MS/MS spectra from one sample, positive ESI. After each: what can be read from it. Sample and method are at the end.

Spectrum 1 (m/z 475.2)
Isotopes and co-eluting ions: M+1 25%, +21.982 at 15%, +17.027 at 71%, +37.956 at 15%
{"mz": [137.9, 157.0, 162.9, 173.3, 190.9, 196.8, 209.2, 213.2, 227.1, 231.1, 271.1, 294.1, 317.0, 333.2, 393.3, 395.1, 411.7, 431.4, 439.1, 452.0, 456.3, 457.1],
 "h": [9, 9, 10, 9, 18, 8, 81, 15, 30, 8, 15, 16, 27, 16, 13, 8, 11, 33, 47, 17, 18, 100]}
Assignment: Ion formula probably C22H35O11+. This spectrum alone may not be enough to confirm it. RT 44.1 min. Energy setting: 35.

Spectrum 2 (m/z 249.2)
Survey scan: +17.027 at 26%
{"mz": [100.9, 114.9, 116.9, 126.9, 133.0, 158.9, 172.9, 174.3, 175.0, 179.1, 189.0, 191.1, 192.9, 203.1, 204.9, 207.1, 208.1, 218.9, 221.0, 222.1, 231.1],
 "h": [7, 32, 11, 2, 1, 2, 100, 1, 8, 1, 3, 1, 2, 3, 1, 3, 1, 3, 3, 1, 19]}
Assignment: Ion formula probably C13H29O4+. This spectrum alone may not be enough to confirm it. RT 46.6 min. Energy setting: 35.

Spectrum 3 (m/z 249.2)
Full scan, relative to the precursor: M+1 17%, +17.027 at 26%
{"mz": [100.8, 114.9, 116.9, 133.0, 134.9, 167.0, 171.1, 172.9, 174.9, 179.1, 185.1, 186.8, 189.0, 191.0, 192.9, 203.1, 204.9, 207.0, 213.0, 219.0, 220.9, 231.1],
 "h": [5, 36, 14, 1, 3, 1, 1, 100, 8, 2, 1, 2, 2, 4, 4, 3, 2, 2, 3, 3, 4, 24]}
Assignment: Ion formula probably C13H29O4+. This spectrum alone may not be enough to confirm it. RT 45.7 min. Energy setting: 35.

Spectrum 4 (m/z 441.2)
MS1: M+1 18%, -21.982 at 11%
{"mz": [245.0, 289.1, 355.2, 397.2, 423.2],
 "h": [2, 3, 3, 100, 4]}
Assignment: Ion formula probably C19H30NaO10+. This spectrum alone may not be enough to confirm it. RT 46.3 min. Energy setting: 35.

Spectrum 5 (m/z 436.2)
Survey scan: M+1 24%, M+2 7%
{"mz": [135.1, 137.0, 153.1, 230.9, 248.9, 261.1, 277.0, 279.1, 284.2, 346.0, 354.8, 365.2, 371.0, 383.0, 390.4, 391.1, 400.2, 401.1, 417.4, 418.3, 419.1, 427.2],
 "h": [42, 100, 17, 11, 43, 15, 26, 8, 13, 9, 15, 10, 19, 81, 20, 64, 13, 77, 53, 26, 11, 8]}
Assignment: Ion formula probably C19H34NO10+. This spectrum alone may not be enough to confirm it. RT 46.8 min. Energy setting: 35.

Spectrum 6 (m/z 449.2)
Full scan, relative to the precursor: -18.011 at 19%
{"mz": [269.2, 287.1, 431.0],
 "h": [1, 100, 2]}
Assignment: Ion formula probably C21H30NaO9+. This spectrum alone may not be enough to confirm it. RT 45.5 min. Energy setting: 35.

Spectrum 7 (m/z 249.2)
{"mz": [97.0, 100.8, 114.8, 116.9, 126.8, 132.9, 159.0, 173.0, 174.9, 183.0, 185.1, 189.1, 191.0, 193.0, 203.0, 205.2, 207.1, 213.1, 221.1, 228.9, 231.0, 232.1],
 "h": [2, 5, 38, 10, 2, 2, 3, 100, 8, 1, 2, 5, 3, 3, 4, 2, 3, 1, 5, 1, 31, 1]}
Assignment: Ion formula probably C13H29O4+. This spectrum alone may not be enough to confirm it. RT 46.7 min. Energy setting: 35.

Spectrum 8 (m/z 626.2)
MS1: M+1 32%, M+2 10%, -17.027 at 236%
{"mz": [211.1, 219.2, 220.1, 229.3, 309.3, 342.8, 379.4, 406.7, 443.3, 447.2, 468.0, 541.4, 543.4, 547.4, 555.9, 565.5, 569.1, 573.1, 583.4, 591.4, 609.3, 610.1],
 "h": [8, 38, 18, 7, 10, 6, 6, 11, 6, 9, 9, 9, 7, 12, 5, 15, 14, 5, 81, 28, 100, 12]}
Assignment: Ion formula probably C29H40NO14+. This spectrum alone may not be enough to confirm it. RT 46.3 min. Energy setting: 35.

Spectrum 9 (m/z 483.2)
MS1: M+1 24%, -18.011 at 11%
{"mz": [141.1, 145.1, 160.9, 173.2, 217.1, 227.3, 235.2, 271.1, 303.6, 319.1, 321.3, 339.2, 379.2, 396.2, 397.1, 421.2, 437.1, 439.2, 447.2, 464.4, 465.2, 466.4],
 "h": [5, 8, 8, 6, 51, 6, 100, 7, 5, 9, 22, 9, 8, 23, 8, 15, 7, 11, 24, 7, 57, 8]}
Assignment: Ion formula probably C24H35O10+. This spectrum alone may not be enough to confirm it. RT 46.8 min. Energy setting: 35.

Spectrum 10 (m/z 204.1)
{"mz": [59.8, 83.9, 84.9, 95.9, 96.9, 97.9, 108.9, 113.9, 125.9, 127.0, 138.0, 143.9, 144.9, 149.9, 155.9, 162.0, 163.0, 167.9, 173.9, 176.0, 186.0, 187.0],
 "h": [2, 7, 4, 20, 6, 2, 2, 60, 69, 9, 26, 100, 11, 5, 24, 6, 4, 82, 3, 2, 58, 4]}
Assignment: Ion formula probably C8H14NO5+. This spectrum alone may not be enough to confirm it. RT 45.3 min. Energy setting: 35.

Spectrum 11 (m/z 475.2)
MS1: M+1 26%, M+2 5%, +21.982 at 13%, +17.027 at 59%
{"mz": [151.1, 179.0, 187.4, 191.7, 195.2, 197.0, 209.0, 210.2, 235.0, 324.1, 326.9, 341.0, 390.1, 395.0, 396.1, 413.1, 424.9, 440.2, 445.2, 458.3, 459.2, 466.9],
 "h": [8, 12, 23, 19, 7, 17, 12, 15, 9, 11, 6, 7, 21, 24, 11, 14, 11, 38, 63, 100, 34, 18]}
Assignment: Ion formula probably C22H35O11+. This spectrum alone may not be enough to confirm it. RT 44.2 min. Energy setting: 35.

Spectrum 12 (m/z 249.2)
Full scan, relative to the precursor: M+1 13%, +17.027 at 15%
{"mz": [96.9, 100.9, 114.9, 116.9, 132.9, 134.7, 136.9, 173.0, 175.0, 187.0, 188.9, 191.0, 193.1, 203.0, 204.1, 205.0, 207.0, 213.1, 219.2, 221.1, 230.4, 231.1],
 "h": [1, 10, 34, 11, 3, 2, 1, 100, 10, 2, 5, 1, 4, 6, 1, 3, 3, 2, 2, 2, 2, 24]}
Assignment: Ion formula probably C13H29O4+. This spectrum alone may not be enough to confirm it. RT 45.2 min. Energy setting: 35.

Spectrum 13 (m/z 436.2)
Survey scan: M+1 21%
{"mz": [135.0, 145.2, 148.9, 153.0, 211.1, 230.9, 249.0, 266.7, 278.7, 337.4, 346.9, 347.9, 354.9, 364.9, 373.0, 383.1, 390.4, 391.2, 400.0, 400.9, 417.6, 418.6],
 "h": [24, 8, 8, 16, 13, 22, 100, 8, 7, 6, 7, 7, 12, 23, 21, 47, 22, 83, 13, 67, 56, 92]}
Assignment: Ion formula probably C19H34NO10+. This spectrum alone may not be enough to confirm it. RT 46.3 min. Energy setting: 35.

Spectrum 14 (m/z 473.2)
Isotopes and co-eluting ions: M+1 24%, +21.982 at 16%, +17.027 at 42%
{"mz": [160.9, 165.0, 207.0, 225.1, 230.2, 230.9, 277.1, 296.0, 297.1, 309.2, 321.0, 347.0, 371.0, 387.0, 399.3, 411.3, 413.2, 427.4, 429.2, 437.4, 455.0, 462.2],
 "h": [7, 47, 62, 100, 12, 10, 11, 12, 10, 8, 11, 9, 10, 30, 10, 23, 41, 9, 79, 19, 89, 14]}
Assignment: Ion formula probably C22H33O11+. This spectrum alone may not be enough to confirm it. RT 44.8 min. Energy setting: 35.

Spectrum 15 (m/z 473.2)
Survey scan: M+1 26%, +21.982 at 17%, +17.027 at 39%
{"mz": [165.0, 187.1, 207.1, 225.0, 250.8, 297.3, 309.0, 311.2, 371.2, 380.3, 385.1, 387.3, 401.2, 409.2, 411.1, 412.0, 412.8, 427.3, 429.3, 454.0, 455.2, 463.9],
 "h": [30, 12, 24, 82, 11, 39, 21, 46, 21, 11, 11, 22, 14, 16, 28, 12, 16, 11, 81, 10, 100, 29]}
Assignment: Ion formula probably C22H33O11+. This spectrum alone may not be enough to confirm it. RT 44.7 min. Energy setting: 35.

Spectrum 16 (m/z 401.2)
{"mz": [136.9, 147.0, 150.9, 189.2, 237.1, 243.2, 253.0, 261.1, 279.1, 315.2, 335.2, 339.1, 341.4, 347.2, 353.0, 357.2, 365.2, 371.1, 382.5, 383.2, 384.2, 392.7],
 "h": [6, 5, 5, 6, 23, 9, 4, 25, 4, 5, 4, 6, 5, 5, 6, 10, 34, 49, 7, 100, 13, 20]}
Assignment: Ion formula probably C19H29O9+. This spectrum alone may not be enough to confirm it. RT 45.7 min. Energy setting: 35.

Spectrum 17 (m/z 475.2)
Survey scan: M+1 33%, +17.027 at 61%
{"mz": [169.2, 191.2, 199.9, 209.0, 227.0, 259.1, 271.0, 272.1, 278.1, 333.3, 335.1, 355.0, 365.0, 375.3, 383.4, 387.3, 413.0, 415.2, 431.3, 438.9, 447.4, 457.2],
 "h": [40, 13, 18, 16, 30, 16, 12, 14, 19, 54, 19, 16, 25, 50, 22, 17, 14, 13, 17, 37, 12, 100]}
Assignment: Ion formula probably C22H35O11+. This spectrum alone may not be enough to confirm it. RT 44.0 min. Energy setting: 35.

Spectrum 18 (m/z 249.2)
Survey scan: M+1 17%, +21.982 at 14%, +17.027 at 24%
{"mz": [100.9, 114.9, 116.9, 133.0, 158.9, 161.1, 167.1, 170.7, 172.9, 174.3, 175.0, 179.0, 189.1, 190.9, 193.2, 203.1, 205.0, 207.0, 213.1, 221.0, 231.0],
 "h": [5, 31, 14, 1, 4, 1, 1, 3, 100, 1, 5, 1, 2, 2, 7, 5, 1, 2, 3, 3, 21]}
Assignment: Ion formula probably C13H29O4+. This spectrum alone may not be enough to confirm it. RT 45.1 min. Energy setting: 35.

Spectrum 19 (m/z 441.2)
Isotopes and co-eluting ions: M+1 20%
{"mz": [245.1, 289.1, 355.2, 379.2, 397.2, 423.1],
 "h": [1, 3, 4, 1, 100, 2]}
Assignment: Ion formula probably C19H30NaO10+. This spectrum alone may not be enough to confirm it. RT 46.4 min. Energy setting: 35.

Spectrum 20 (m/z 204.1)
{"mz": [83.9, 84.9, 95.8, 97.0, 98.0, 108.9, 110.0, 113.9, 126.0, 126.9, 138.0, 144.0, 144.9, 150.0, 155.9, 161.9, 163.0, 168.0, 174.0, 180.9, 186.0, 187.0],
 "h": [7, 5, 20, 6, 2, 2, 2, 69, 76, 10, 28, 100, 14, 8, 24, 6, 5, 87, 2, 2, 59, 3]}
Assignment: Ion formula probably C8H14NO5+. This spectrum alone may not be enough to confirm it. RT 45.2 min. Energy setting: 35.

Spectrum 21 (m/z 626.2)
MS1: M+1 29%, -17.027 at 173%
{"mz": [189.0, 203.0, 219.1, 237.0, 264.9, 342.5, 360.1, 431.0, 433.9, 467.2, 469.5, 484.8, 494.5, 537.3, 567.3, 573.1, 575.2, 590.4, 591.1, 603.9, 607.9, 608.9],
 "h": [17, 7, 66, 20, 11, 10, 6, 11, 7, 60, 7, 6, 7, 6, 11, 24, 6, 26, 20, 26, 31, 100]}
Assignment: Ion formula probably C29H40NO14+. This spectrum alone may not be enough to confirm it. RT 44.9 min. Energy setting: 35.

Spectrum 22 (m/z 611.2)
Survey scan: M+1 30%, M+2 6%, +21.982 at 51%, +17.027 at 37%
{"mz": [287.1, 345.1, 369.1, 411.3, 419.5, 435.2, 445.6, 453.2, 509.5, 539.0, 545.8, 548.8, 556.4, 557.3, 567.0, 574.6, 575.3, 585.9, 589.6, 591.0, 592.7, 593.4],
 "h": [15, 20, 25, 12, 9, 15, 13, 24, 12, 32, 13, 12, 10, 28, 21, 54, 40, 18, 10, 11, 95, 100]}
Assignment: Ion formula probably C28H36N4NaO10+. This spectrum alone may not be enough to confirm it. RT 44.7 min. Energy setting: 35.

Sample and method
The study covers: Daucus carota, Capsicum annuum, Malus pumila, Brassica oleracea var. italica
Mass spectrometer: LTQ-FT (Thermo Fisher Scientific)
Run details: organism: Daucus carota; isolate: KDRI2022_SE62_KP003; tissue: root
Title: LC-MS analysis of 15 vegetables and fruits
